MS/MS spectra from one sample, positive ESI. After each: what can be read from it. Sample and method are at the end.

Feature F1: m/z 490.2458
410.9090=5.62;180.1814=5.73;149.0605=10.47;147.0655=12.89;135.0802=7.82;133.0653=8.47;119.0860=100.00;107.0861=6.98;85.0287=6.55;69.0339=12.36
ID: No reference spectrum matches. Ranked ion formulas (unconfirmed): C26H36NO8+ (82% of fragment height). If C26H36NO8+: assigned ions: 149.0605 C9H9O2+, 147.0655 C6H11O4+, 135.0802 C9H11O+, 133.0653 C9H9O+, 119.0860 C9H11+, 107.0861 C8H11+, 85.0287 C4H5O2+, 69.0339 C4H5O+. It comes off at 340 s.

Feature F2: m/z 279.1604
219.0579=20.56;207.1421=2.58;201.0474=17.75;173.0524=5.06;149.0240=100.00 "C8H5O3+";141.9268=2.25;121.0291=5.83 "C7H5O2+";108.0449=2.48;92.0500=2.55;57.0703=7.70 "C4H9+"
ID: Likely Dibutyl phthalate, CCCCOC(=O)c1ccccc1C(=O)OCCCC or a close isomer (C16H22O4, [M+H]+). Likely class: Benzene and substituted derivatives. A better scan would help confirm this. Estimated probability 0.72. It comes off at 341 s.
Possible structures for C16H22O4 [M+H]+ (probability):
Dibutyl phthalate, CCCCOC(=O)c1ccccc1C(=O)OCCCC 0.72
Diisobutyl phthalate, CC(C)COC(=O)c1ccccc1C(=O)OCC(C)C 0.06
something else 0.22

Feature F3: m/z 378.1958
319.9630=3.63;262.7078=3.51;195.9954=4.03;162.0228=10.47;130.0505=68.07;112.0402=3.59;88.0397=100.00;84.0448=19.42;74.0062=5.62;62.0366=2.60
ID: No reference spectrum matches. Ranked ion formulas (unconfirmed): C17H32NO6S+ (85% of fragment height). The first would be C17H31NO6S as [M+H]+. If C17H32NO6S+: peaks explained: 162.0228 C5H8NO3S+, 130.0505 C5H8NO3+, 88.0397 C3H6NO2+, 84.0448 C4H6NO+, 74.0062 C2H4NS+. It comes off at 351 s.

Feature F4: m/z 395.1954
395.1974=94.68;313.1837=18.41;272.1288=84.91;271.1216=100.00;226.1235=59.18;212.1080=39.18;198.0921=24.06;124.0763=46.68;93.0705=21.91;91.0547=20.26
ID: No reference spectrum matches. No formula scored well. By mass alone: 124.0763 C7H10NO+, 93.0705 C7H9+, 91.0547 C7H7+. Often a marker: 91.0547 (benzyl or tropylium); isomers are possible. It comes off at 325 s.

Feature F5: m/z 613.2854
498.2900=26.78;480.2799=47.63 "C22H42NO10+";462.2689=89.40;337.2541=24.88;319.2433=16.61;227.1442=19.80 "C16H19O+";209.1335=34.67;159.1174=22.95 "C12H15+";157.1021=16.43 "C12H13+";126.0225=100.00 "C2H8NO3S+"
ID: Tentatively 3-Sulfocholyltaurine, CC(CCC(=O)NCCS(=O)(=O)O)C1CCC2C3C(O)CC4CC(OS(=O)(=O)O)CCC4(C)C3CC(O)C12C or a related isomer (C26H45NO10S2, [M+NH4]+). Likely class: Steroids and steroid derivatives. Estimated probability 0.52. It comes off at 314 s.
Possible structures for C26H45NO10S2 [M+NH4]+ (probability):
3-Sulfocholyltaurine, CC(CCC(=O)NCCS(=O)(=O)O)C1CCC2C3C(O)CC4CC(OS(=O)(=O)O)CCC4(C)C3CC(O)C12C 0.26
CC(CCC(=O)NCCS(=O)(=O)O)C1CCC2C3C(OS(=O)(=O)O)CC4CC(O)CCC4(C)C3CC(O)C12C 0.16
something else 0.58

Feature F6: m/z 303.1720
303.1713=100.00 "C17H23N2O3+ precursor";243.1502=61.52 "C15H19N2O+ (C2H4O2 lost)";230.1440=5.54;215.1553=5.90 "C14H19N2+ (C3H4O3 lost)";215.1187=5.53 "C13H15N2O+ (C4H8O2 lost)";180.1028=29.35 "C10H14NO2+";166.0860=6.82 "C9H12NO2+";148.0764=10.68 "C9H10NO+";124.0763=16.94 "C7H10NO+";120.0812=7.47 "C8H10N+"
ID: Tentatively CCC1=C(C)C(=O)NC1=Cc1[nH]c(C)c(CCC(=O)O)c1C or a related isomer (C17H22N2O3, [M+H]+). Estimated probability 0.51. It comes off at 334 s.
Possible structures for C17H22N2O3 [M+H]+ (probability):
CCC1=C(C)C(=O)NC1=Cc1[nH]c(C)c(CCC(=O)O)c1C 0.36
CCC1=C(CC)C(=Cc2[nH]cc(CCC(=O)O)c2C)NC1=O 0.03
something else 0.61

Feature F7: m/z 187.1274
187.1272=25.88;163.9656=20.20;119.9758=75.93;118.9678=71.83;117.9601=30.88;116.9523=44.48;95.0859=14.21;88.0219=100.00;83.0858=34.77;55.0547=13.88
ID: Tentatively 3-cyclohexyl-1,1-dimethylthiourea, CN(C)C(=S)NC1CCCCC1 (C9H18N2S, [M+H]+). Much of the strong signal is not assigned to this ion. It comes off at 344 s.

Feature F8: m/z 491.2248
491.2260=11.91 "C22H39N2O6S2+ precursor";402.1784=15.38 "C19H32NO4S2+ (C3H7NO2 lost)";119.0860=14.38 "C9H11+";105.0702=8.18 "C8H9+";95.0861=7.23 "C7H11+";91.0548=5.14 "C7H7+";88.0397=100.00 "C3H6NO2+";81.0702=7.57 "C6H9+";79.0544=5.75 "C6H7+";74.0064=6.33 "C2H4NS+"
ID: Likely formula C22H38N2O6S2 ([M+H]+, ion C22H39N2O6S2+). Estimated probability 0.72. It comes off at 347 s.

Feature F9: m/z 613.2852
498.2905=22.71;480.2798=45.17 "C22H42NO10+";462.2689=83.35;337.2534=23.30;227.1436=18.96 "C16H19O+";209.1330=27.95;159.1174=20.86 "C12H15+";126.0225=100.00 "C2H8NO3S+";119.0860=17.66 "C9H11+";81.0702=17.00 "C6H9+"
ID: Tentatively 3-Sulfocholyltaurine, CC(CCC(=O)NCCS(=O)(=O)O)C1CCC2C3C(O)CC4CC(OS(=O)(=O)O)CCC4(C)C3CC(O)C12C or a related isomer (C26H45NO10S2, [M+NH4]+). Likely class: Steroids and steroid derivatives. Estimated probability 0.52. It comes off at 341 s.
Possible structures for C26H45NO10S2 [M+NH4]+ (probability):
3-Sulfocholyltaurine, CC(CCC(=O)NCCS(=O)(=O)O)C1CCC2C3C(O)CC4CC(OS(=O)(=O)O)CCC4(C)C3CC(O)C12C 0.26
CC(CCC(=O)NCCS(=O)(=O)O)C1CCC2C3C(OS(=O)(=O)O)CC4CC(O)CCC4(C)C3CC(O)C12C 0.16
something else 0.58

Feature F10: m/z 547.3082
512.2702=89.01 "C26H42NO7S+ (H2O + NH3 lost)";387.2538=44.80 "C24H35O4+";145.1020=16.38 "C11H13+";133.1018=16.46 "C10H13+";126.0225=100.00 "C2H8NO3S+";107.0861=16.02 "C8H11+";105.0703=18.38 "C8H9+";95.0859=31.05 "C7H11+";93.0704=24.74 "C7H9+";81.0703=23.72 "C6H9+"
ID: Likely formula C26H43NO8S ([M+NH4]+, ion C26H47N2O8S+). Likely class: Steroids and steroid derivatives. A better scan would help confirm this. Estimated probability 0.87. It comes off at 303 s.
Possible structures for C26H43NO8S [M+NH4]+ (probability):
CC(C=CC(=O)NCCS(=O)(=O)O)C1CCC2C3C(O)C(O)C4CC(O)CCC4(C)C3CC(O)C12C 0.16
CC(CC(O)C(=O)NCCS(=O)(=O)O)C1CCC2C3C(=O)CC4CC(O)CCC4(C)C3CC(O)C12C (in silico) 0.04
something else 0.80

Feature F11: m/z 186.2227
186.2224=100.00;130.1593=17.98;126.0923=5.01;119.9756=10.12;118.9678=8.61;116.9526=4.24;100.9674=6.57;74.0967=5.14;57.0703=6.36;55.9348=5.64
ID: Ion formula C12H28N+; adduct and structure open. It comes off at 292 s.

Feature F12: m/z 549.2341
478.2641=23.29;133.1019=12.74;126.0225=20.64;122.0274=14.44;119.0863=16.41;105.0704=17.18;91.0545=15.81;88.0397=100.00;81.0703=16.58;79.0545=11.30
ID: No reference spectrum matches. No formula scored well. By mass alone: 133.1019 C10H13+, 119.0863 C9H11+, 105.0704 C8H9+, 91.0545 C7H7+, 88.0397 C3H6NO2+, 81.0703 C6H9+, 79.0545 C6H7+. Often a marker: 91.0545 (benzyl or tropylium); isomers are possible. It comes off at 318 s.

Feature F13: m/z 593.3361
468.2507=4.82 "C26H34N3O5+";343.1667=2.56;303.1716=44.82 "C17H23N2O3+";181.1063=2.51;180.1028=100.00 "C10H14NO2+";164.0711=2.43;138.0922=7.71 "C8H12NO+";136.0766=4.51 "C8H10NO+";124.0763=20.45 "C7H10NO+";120.0814=5.28 "C8H10N+"
ID: [M+H]+ of C33H44N4O6, probably Urobilinogen, CCC1=C(C)C(Cc2[nH]c(Cc3[nH]c(CC4NC(=O)C(C)=C4CC)c(C)c3CCC(=O)O)c(CCC(=O)O)c2C)NC1=O. Likely class: Tetrapyrroles and derivatives. Estimated probability 0.71. It comes off at 362 s.
Possible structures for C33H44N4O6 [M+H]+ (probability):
Urobilinogen, CCC1=C(C)C(Cc2[nH]c(Cc3[nH]c(CC4NC(=O)C(C)=C4CC)c(C)c3CCC(=O)O)c(CCC(=O)O)c2C)NC1=O 0.71
CCC1=C(C)C(Cc2[nH]c(Cc3[nH]c(CC4NC(=O)C(CC)=C4C)c(C)c3CCC(=O)O)c(CCC(=O)O)c2C)NC1=O 0.06
something else 0.23

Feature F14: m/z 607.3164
482.2285=4.00 "C26H32N3O6+";303.1718=28.12 "C17H23N2O3+";301.1551=12.87 "C17H21N2O3+";287.1414=4.26 "C16H19N2O3+";180.1027=100.00 "C10H14NO2+";164.0711=10.14 "C9H10NO2+";138.0919=5.16 "C8H12NO+";124.0764=17.46 "C7H10NO+";122.0608=6.29 "C7H8NO+";120.0813=5.31 "C8H10N+"
ID: Likely formula C33H42N4O7 ([M+H]+, ion C33H43N4O7+). Likely class: Tetrapyrroles and derivatives. Estimated probability 0.80. It comes off at 316 s.

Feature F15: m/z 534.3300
131.0543=14.84;130.0505=100.00 "C5H8NO3+";126.0225=10.73;105.0704=8.51 "C8H9+";91.0546=6.83 "C7H7+";88.0396=22.17 "C3H6NO2+";84.0448=42.75 "C4H6NO+";81.0702=6.41 "C6H9+";79.0546=5.94 "C6H7+";56.0501=11.19 "C3H6N+"
ID: Ion formula probably C26H48NO10+. Another ion of the same compound would help confirm this. Estimated probability 0.53. It comes off at 347 s.

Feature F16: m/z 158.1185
158.1182=14.82 "C8H16NO2+ precursor";130.1230=8.27 "C7H16NO+ (CO lost)";128.9515=9.74;112.1126=100.00 "C7H14N+ (CH2O2 lost)";102.0554=27.00 "C4H8NO2+ (C4H8 lost)";86.0968=46.39 "C5H12N+ (C3H4O2 lost)";70.0655=9.95 "C4H8N+ (C4H8O2 lost)";69.0702=20.52 "C5H9+ (C3H7NO2 lost)";56.0500=53.81 "C3H6N+";55.9349=13.99
ID: Likely formula C8H15NO2 ([M+H]+, ion C8H16NO2+). Estimated probability 0.85. It comes off at 291 s.
Possible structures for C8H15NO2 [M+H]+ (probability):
2-(ethenylamino)-4-methylpentanoic acid, C=CNC(CC(C)C)C(=O)O 0.12
2-methyl-4-(2-methylpropyl)-1,3-oxazolidin-5-one, CC(C)CC1NC(C)OC1=O 0.04
something else 0.84

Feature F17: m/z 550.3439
417.3378=87.65;399.3269=100.00;381.3159=94.58;145.1019=33.67 "C11H13+";119.0861=28.91 "C9H11+";109.1017=41.14 "C8H13+";107.0860=32.25 "C8H11+";105.0704=31.23 "C8H9+";95.0860=29.69 "C7H11+";81.0703=39.92 "C6H9+"
ID: Ion formula C27H52NO8S+; adduct and structure open. Likely class: Steroids and steroid derivatives. Estimated probability 0.99. It comes off at 343 s.

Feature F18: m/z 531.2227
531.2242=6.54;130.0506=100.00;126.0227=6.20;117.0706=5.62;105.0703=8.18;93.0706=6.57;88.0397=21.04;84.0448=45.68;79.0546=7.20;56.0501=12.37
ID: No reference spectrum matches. Ranked ion formulas (unconfirmed): C23H35N2O12+ (87% of fragment height). By mass alone: 130.0506 C5H8NO3+, 117.0706 C9H9+, 105.0703 C8H9+, 93.0706 C7H9+, 88.0397 C3H6NO2+, 84.0448 C4H6NO+, 79.0546 C6H7+, 56.0501 C3H6N+. Often a marker: 84.0448 (glutamate or glutamine fragment); isomers are possible. It comes off at 327 s.

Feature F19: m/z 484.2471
359.1611=100.00 "C19H23N2O5+";331.1655=20.28 "C18H23N2O4+";303.1722=5.70 "C17H23N2O3+";271.1452=11.52 "C16H19N2O2+";212.1305=3.81;198.1145=3.96;180.1026=25.32 "C10H14NO2+";166.0864=15.78 "C9H12NO2+";152.0710=21.34 "C8H10NO2+";110.0606=14.54 "C6H8NO+"
ID: Likely formula C26H33N3O6 ([M+H]+, ion C26H34N3O6+). Likely class: Tetrapyrroles and derivatives. Estimated probability 0.87. It comes off at 312 s.

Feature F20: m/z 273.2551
228.1970=100.00 "C13H26NO2+ (C2H7N lost)";211.1702=12.18;193.1597=24.89;175.1495=19.10;109.1017=20.07 "C8H13+";97.1018=12.45 "C7H13+";95.0859=27.86 "C7H11+";83.0859=12.94 "C6H11+";81.0701=13.59 "C6H9+";67.0546=13.66 "C5H7+"
ID: Ion formula probably C15H33N2O2+. A better scan would help confirm this. Estimated probability 0.68. It comes off at 350 s.

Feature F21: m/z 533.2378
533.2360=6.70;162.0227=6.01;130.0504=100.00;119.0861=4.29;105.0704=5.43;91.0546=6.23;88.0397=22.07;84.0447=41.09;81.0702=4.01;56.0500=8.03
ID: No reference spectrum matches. No formula scored well. By mass alone: 130.0504 C5H8NO3+, 105.0704 C8H9+, 91.0546 C7H7+, 88.0397 C3H6NO2+, 84.0447 C4H6NO+, 56.0500 C3H6N+. Often a marker: 84.0447 (glutamate or glutamine fragment); isomers are possible. It comes off at 344 s.

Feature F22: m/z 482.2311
369.8465=7.02;359.1612=100.00 "C19H23N2O5+";331.1666=17.80 "C18H23N2O4+";271.1445=14.16 "C16H19N2O2+";180.1028=11.94 "C10H14NO2+";166.0872=12.35 "C9H12NO2+";152.0715=19.46 "C8H10NO2+";136.0760=6.76 "C8H10NO+";110.0604=14.70 "C6H8NO+";81.0700=5.98 "C6H9+"
ID: Ion formula probably C26H32N3O6+. May be an in-source fragment. Estimated probability 0.53. It comes off at 308 s.

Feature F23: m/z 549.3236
496.2748=16.60 "C26H42NO6S+ (2 H2O + NH3 lost)";478.2642=100.00 "C26H40NO5S+ (H9NO3 lost)";307.2436=17.54;199.1487=16.43 "C15H19+";197.1338=19.73 "C15H17+";171.1179=17.59 "C13H15+";145.1017=17.11 "C11H13+";126.0225=95.21 "C2H8NO3S+";119.0863=16.21 "C9H11+";95.0859=15.83 "C7H11+"
ID: Tentatively CC(CC(O)C(=O)NCCS(=O)(=O)O)C1CCC2C3C(O)CC4CC(O)CCC4(C)C3CC(O)C12C or a related isomer (C26H45NO8S, [M+NH4]+). Likely class: Steroids and steroid derivatives. Estimated probability 0.51. It comes off at 303 s.
Possible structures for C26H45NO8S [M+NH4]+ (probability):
CC(CC(O)C(=O)NCCS(=O)(=O)O)C1CCC2C3C(O)CC4CC(O)CCC4(C)C3CC(O)C12C 0.25
CC(CC(O)C(=O)NCCS(=O)(=O)O)C1CC(O)C2C3C(O)CC4CC(O)CCC4(C)C3CCC12C 0.07
something else 0.68

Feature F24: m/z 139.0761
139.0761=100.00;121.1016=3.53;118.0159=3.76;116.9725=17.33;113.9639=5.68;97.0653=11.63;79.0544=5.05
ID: Likely formula C8H10O2 ([M+H]+, ion C8H11O2+). It comes off at 318 s.

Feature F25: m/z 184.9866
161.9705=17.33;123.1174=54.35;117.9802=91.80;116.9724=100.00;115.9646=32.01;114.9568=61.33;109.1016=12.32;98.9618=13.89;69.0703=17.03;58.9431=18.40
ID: Likely inorganic or metal-containing ion. Estimated probability 0.80. It comes off at 334 s.

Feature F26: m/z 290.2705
290.2703=100.00 "C16H36NO3+ precursor";242.2485=35.50 "C15H32NO+ (CH4O2 lost)";122.0818=3.78 "C4H12NO3+";118.0868=6.37 "C5H12NO2+";88.0761=29.03 "C4H10NO+";74.0604=9.45 "C3H8NO+";71.0859=3.66 "C5H11+";58.0655=4.50 "C3H8N+";57.0703=8.01 "C4H9+";56.0500=10.14 "C3H6N+"
ID: Likely formula C16H35NO3 ([M+H]+, ion C16H36NO3+). Likely class: Organonitrogen compounds. Estimated probability 0.89. It comes off at 362 s.
Possible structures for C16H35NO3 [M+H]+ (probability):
N,N-bis(2-hydroxyethyl)dodecan-1-amine oxide, CCCCCCCCCCCC[N+]([O-])(CCO)CCO 0.49
something else 0.51

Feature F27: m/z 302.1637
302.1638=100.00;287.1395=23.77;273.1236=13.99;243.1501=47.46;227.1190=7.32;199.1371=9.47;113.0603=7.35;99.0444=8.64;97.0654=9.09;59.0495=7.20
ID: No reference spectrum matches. No formula scored well. By mass alone: 113.0603 C6H9O2+, 99.0444 C5H7O2+, 97.0654 C6H9O+, 59.0495 C3H7O+. It comes off at 334 s.

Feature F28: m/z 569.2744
119.0861=7.73 "C9H11+";117.0703=8.75 "C9H9+";105.0704=9.84 "C8H9+";93.0702=8.74 "C7H9+";91.0546=15.03 "C7H7+";88.0397=100.00 "C3H6NO2+";81.0702=8.70 "C6H9+";79.0546=12.40 "C6H7+";70.0291=9.98 "C3H4NO+";67.0546=10.93 "C5H7+"
ID: Likely formula C28H44N2O6S2 ([M+H]+, ion C28H45N2O6S2+). Estimated probability 0.78. It comes off at 360 s.

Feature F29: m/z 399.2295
399.2290=18.27 "C23H31N2O4+ precursor";293.1872=41.77 "C16H25N2O3+";275.1761=18.05 "C16H23N2O2+";274.1450=43.36 "C16H20NO3+";214.1238=21.68 "C14H16NO+";168.1027=100.00 "C9H14NO2+";150.0923=29.52 "C9H12NO+";108.0812=90.38 "C7H10N+";107.0496=74.71 "C7H7O+";55.0548=17.20 "C4H7+"
ID: Likely formula C23H30N2O4 ([M+H]+, ion C23H31N2O4+). Estimated probability 0.82. It comes off at 336 s.

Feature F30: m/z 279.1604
219.0580=20.28;205.0864=3.38;201.0473=15.04;173.0524=3.93;149.0240=100.00 "C8H5O3+";121.0290=5.27 "C7H5O2+";57.0704=4.35 "C4H9+"
ID: Likely Dibutyl phthalate, CCCCOC(=O)c1ccccc1C(=O)OCCCC or a close isomer (C16H22O4, [M+H]+). Likely class: Benzene and substituted derivatives. Estimated probability 0.82. It comes off at 309 s.
Possible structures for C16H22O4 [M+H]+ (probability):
Dibutyl phthalate, CCCCOC(=O)c1ccccc1C(=O)OCCCC 0.82
Diisobutyl phthalate, CC(C)COC(=O)c1ccccc1C(=O)OCC(C)C 0.06
something else 0.12

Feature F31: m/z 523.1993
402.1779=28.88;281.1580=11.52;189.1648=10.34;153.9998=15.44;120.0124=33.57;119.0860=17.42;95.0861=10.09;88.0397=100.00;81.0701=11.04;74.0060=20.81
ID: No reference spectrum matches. No formula scored well. By mass alone: 119.0860 C9H11+, 95.0861 C7H11+, 88.0397 C3H6NO2+, 81.0701 C6H9+. It comes off at 320 s.

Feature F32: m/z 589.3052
589.3043=16.80 "C33H41N4O6+ precursor";464.2191=4.09 "C26H30N3O5+";343.1664=100.00 "C19H23N2O4+";297.1245=3.13;225.1393=7.39 "C15H17N2+";211.1234=9.39 "C14H15N2+";210.1155=2.61;180.1031=6.00 "C10H14NO2+";164.0713=20.37 "C9H10NO2+";136.0763=26.81 "C8H10NO+"
ID: Tentatively C=CC1=C(C)C(CC2=NC(=Cc3[nH]c(CC4NC(=O)C(C)=C4CC)c(C)c3CCC(=O)O)C(CCC(=O)O)=C2C)NC1=O (C33H40N4O6, [M+H]+). Likely class: Tetrapyrroles and derivatives. Estimated probability 0.64. It comes off at 291 s.
Possible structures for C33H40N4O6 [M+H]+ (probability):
C=CC1=C(C)C(CC2=NC(=Cc3[nH]c(CC4NC(=O)C(C)=C4CC)c(C)c3CCC(=O)O)C(CCC(=O)O)=C2C)NC1=O 0.64
something else 0.36

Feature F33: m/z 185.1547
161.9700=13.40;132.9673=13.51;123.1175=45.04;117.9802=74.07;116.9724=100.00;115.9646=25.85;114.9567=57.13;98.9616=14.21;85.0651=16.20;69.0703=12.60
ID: Likely formula C11H20O2 ([M+H]+, ion C11H21O2+). Much of the strong signal is not assigned to this ion. It comes off at 335 s.

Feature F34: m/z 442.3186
389.2704=42.16 "C24H37O4+ (2 H2O + NH3 lost)";371.2591=100.00 "C24H35O3+ (H9NO3 lost)";213.1647=9.88 "C16H21+";171.1173=9.41 "C13H15+";159.1170=13.27 "C12H15+";147.1173=10.68 "C11H15+";145.1018=12.55 "C11H13+";105.0703=12.05 "C8H9+";95.0859=13.68 "C7H11+";93.0704=11.11 "C7H9+"
ID: Tentatively alpha-Phocaecholic acid, CC(CC(O)C(=O)O)C1CCC2C3C(O)CC4CC(O)CCC4(C)C3CC(O)C12C or a related isomer (C24H40O6, [M+NH4]+). Likely class: Steroids and steroid derivatives. Estimated probability 0.51. It comes off at 325 s.
Possible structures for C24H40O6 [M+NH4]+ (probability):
alpha-Phocaecholic acid, CC(CC(O)C(=O)O)C1CCC2C3C(O)CC4CC(O)CCC4(C)C3CC(O)C12C 0.30
CC(CC(O)C(=O)O)C1CC(O)C2C3C(O)CC4CC(O)CCC4(C)C3CCC12C 0.11
1b,3a,7b-Trihydroxy-5b-cholanoic acid, CC12CCC3C(C(O)CC4CC(O)CC(O)C43C)C1CCC2C(O)CCCC(=O)O 0.08
CC(CCC(=O)O)C1CCC2C3C(O)CC4CC(O)CCC4(CO)C3CC(O)C12C 0.04
CC(CCC(=O)O)C1(O)CCC2C3C(O)CC4CC(O)CCC4(C)C3CC(O)C21C 0.03
something else 0.44

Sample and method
Organism or sample type: Mus musculus
Acquired on: Q Exactive
Study: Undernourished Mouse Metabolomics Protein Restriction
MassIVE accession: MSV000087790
